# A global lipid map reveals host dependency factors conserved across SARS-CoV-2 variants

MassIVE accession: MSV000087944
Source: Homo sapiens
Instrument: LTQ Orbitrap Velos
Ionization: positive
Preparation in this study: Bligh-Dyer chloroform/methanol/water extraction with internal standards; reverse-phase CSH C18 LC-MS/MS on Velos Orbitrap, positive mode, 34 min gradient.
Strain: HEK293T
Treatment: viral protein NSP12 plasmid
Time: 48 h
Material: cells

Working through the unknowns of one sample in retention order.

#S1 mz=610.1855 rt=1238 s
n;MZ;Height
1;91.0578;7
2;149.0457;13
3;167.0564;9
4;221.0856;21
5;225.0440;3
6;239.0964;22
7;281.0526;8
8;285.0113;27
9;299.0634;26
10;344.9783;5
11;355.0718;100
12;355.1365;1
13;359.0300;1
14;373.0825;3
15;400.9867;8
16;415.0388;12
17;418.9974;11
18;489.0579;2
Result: Likely siloxane background ion.

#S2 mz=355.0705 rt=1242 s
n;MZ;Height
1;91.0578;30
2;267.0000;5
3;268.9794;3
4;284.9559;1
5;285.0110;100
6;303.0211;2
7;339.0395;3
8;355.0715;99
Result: Likely siloxane background ion. A better scan would help confirm this.

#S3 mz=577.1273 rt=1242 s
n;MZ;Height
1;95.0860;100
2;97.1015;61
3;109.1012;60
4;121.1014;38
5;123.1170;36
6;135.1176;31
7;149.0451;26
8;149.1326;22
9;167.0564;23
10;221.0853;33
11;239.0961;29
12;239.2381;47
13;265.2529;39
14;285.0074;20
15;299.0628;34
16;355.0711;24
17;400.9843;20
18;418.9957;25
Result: Low-mass fragments fit 149.0451 C5H9O5+, 135.1176 C10H15+, 123.1170 C9H15+, 121.1014 C9H13+, 109.1012 C8H13+, 97.1015 C7H13+, 95.0860 C7H11+. No confident formula. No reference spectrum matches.

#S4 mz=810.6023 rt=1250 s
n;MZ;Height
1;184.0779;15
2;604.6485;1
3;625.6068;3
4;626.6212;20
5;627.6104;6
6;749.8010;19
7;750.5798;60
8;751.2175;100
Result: Tentative composition C46H85NO8P+. A better scan would help confirm this. Much of the strong signal is not assigned to this ion.

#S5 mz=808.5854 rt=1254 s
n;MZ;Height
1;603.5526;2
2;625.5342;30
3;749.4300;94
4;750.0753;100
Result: Tentative composition C44H84NNaO8P+. A better scan would help confirm this. Much of the strong signal is not assigned to this ion.

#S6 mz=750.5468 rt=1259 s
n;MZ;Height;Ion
1;184.0196;27;
2;185.0241;6;
3;186.1133;2;
4;294.2793;3;
5;359.2500;30;
6;364.1454;1;
7;392.2817;100;C23H38NO4+
8;625.5705;2;
9;626.5355;7;
10;732.5327;17;
Result: Tentative composition C43H77NO7P+.

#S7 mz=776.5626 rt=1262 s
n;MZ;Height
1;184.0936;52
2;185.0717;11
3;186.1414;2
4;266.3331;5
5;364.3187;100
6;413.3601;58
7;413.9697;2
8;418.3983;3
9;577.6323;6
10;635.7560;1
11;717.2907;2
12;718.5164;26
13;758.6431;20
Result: Tentative composition C45H79NO7P+. A better scan would help confirm this.

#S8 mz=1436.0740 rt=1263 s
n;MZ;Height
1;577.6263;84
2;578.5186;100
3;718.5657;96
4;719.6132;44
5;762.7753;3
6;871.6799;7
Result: Tentative composition C78H153N2O16P2+. This ion alone may not settle the call. Much of the strong signal is not assigned to this ion.

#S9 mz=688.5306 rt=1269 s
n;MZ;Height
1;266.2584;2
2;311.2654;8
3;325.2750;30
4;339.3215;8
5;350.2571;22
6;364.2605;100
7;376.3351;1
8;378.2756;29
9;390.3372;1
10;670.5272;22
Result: Tentative composition C38H75NO7P+. A better scan would help confirm this.

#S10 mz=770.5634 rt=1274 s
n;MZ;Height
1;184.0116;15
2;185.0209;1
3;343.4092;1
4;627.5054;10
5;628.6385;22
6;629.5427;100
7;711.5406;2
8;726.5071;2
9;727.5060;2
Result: Tentative composition C43H79NO8P+. The selected precursor is its M+2 isotope peak.

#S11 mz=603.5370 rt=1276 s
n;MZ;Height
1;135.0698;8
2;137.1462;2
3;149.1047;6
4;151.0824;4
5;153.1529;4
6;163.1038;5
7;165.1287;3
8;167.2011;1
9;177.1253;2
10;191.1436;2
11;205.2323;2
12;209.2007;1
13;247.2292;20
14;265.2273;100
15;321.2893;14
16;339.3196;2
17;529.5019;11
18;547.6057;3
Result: Ion formula C39H71O4+; adduct and structure open. A better scan would help confirm this. Much of the strong signal is not assigned to this ion.

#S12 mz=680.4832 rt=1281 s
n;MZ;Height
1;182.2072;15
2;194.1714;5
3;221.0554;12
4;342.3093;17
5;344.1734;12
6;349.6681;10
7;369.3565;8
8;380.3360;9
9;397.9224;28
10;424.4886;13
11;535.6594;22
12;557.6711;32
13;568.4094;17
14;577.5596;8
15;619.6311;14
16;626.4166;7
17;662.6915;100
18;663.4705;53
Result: Ion formula C42H67NO4P+; adduct and structure open. This ion alone may not settle the call. Much of the strong signal is not assigned to this ion.

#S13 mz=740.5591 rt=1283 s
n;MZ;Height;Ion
1;95.0860;6;C7H11+
2;97.0653;4;C6H9O+
3;97.1017;4;
4;109.1018;4;C8H13+
5;120.9667;4;
6;121.1019;4;C9H13+
7;123.1174;3;
8;135.1177;4;C10H15+
9;146.9826;100;C2H5NaO4P+
10;164.0092;7;C2H8NNaO4P+
11;261.2589;2;
12;279.2698;34;C19H35O+
13;535.5115;26;C35H67O3+
14;557.4935;13;C35H66NaO3+
15;577.5221;6;C37H69O4+
16;599.5043;7;
17;681.4869;86;C37H71NaO7P+
18;740.5605;15;precursor
Result: Likely formula C40H80NO7P ([M+Na]+, ion C40H80NNaO7P+). Likely class: Glycerophospholipids.

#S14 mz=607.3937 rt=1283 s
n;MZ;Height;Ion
1;383.1425;2;
2;439.2052;21;C26H32O4P+
3;495.2679;100;C30H40O4P+
4;495.3778;1;
5;551.3309;31;C34H48O4P+
6;607.3935;3;precursor
Result: Likely formula C38H55O4P ([M+H]+, ion C38H56O4P+).
Candidates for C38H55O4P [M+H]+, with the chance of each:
CC(C)(C)c1ccc(OP(=O)(Oc2ccc(C(C)(C)C)cc2C(C)(C)C)Oc2ccc(C(C)(C)C)cc2C(C)(C)C)cc1 (in silico), p=0.16
(2-tert-butylphenyl) bis(2,4-ditert-butylphenyl) phosphate, CC(C)(C)c1ccc(OP(=O)(Oc2ccccc2C(C)(C)C)Oc2ccc(C(C)(C)C)cc2C(C)(C)C)c(C(C)(C)C)c1, p=0.04
not listed, p=0.80

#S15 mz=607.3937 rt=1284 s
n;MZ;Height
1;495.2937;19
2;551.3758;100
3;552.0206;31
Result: Tentative composition C38H56O4P+. A better scan would help confirm this. Much of the strong signal is not assigned to this ion.

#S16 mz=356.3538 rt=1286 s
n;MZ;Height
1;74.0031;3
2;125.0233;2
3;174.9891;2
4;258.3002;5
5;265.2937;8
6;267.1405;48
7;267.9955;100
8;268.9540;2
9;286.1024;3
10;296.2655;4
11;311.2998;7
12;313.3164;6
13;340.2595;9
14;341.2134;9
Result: Ion formula C22H46NO2+; adduct and structure open. Much of the strong signal is not assigned to this ion.

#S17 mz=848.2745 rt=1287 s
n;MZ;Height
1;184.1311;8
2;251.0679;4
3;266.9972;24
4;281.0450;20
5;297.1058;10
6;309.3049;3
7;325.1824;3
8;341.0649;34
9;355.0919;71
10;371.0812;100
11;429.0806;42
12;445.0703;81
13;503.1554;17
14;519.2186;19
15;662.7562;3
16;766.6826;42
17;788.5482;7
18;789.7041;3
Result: Likely siloxane background ion. A better scan would help confirm this.

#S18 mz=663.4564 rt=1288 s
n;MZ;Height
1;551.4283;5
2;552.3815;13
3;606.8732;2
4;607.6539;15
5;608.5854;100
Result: Ion formula C42H64O4P+; adduct and structure open. A better scan would help confirm this. Much of the strong signal is not assigned to this ion.

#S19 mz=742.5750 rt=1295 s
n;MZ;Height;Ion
1;146.9826;26;C2H5NaO4P+
2;537.5270;40;C35H69O3+
3;559.5090;12;C35H68NaO3+
4;683.5022;100;C37H73NaO7P+
5;742.5759;25;precursor
Result: Likely formula C40H82NO7P ([M+Na]+, ion C40H82NNaO7P+).

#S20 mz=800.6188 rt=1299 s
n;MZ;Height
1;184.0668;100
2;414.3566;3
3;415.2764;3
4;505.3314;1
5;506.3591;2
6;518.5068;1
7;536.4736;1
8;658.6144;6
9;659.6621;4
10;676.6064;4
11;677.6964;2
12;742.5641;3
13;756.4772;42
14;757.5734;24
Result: Ion formula C45H87NO8P+; adduct and structure open. A better scan would help confirm this. Much of the strong signal is not assigned to this ion.

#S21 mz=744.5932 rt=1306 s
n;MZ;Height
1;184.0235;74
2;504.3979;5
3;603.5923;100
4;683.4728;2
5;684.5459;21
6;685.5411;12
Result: Tentative composition C42H83NO7P+. A better scan would help confirm this.

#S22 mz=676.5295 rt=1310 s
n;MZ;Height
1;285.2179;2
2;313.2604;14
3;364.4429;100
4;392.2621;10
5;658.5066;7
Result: Ion formula C37H75NO7P+; adduct and structure open. A better scan would help confirm this. Much of the strong signal is not assigned to this ion.

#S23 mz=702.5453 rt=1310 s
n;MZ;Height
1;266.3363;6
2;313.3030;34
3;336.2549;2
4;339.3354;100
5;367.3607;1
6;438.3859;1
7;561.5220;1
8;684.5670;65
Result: Tentative composition C39H77NO7P+. A better scan would help confirm this. Much of the strong signal is not assigned to this ion.

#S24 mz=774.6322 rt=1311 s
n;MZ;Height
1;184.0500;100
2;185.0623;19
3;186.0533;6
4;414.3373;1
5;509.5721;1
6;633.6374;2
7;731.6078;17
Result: Tentative composition C44H87NO7P+. The selected precursor is its M+2 isotope peak.

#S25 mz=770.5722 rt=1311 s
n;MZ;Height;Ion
1;184.0363;13;
2;564.5576;2;
3;586.5752;2;
4;629.5668;92;C38H78O4P+
5;709.5352;10;
6;710.5333;100;
7;711.5241;40;C40H74NO7P+•
Result: Tentative composition C43H81NO8P+.
